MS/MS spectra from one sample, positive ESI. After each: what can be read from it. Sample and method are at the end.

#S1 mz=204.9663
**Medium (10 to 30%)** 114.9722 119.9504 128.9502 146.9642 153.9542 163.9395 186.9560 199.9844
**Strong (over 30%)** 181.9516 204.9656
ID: Reads as inorganic or metal-containing ion. It comes off at 10.9 min.

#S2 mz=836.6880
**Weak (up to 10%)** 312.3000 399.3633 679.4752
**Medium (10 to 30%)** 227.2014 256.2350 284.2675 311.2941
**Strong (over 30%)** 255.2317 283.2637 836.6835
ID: [M+NH4]+ of C46H90O11; a weak lead is CCCCCCCCCCCCCCCCCC(=O)OCCOCCOCCOCCOCCOCCOCCOCCOC(=O)CCCCCCCCCCC or something close to it. It comes off at 9.0 min.
Peak assignments: 836.6835 = C46H94NO11+ precursor; 399.3633 = C28H47O+; 311.2941 = C20H39O2+; 283.2637 = C18H35O2+; 255.2317 = C16H31O2+; 227.2014 = C14H27O2+
Candidates for C46H90O11 [M+NH4]+, with the chance of each: CCCCCCCCCCCCCCCCCC(=O)OCCOCCOCCOCCOCCOCCOCCOCCOC(=O)CCCCCCCCCCC 0.50; other 0.50

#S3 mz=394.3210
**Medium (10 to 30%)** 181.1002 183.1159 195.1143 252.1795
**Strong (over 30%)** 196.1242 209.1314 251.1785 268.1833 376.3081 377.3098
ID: Formula: undetermined. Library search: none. It comes off at 8.3 min.

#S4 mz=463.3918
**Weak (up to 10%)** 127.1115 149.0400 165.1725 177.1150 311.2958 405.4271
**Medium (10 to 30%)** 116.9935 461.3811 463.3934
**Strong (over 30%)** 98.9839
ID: Ion formula probably C26H56O4P+. It comes off at 8.6 min.
Peak assignments: 463.3934 = C26H56O4P+ precursor; 98.9839 = H4O4P+

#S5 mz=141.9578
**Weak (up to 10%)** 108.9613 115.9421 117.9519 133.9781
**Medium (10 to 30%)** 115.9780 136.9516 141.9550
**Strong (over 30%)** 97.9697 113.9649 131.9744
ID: Reads as inorganic or metal-containing ion. It comes off at 10.8 min.

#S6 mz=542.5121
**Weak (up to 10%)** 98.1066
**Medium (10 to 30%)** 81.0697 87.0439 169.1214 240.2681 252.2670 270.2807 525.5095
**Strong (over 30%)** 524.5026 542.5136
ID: C33H68NO4+; most likely C33H67NO4 as [M+H]+. No structure assigned. It comes off at 8.0 min.
Peak assignments: 542.5136 = C33H68NO4+ precursor; 524.5026 = C33H66NO3+; 270.2807 = C17H36NO+; 252.2670 = C17H34N+; 240.2681 = C16H34N+; 169.1214 = C10H17O2+; 87.0439 = C4H7O2+; 81.0697 = C6H9+

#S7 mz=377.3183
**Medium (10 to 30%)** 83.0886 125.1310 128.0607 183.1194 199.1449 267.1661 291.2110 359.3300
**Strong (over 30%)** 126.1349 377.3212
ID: The ion is C28H41+. This scan alone may not settle the call. Much of the strong signal is not assigned to this ion. It comes off at 8.3 min.

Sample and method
Species: Homo sapiens
MS platform: maXis
Method: RP C18 LC-MS/MS positive, maXis qTOF
Extract: 90% ethanol
Material: feces (swab extract)
Title: AMG 500 antibiotics 09222016
Tags: Fecal, American Gut, antibiotic
MassIVE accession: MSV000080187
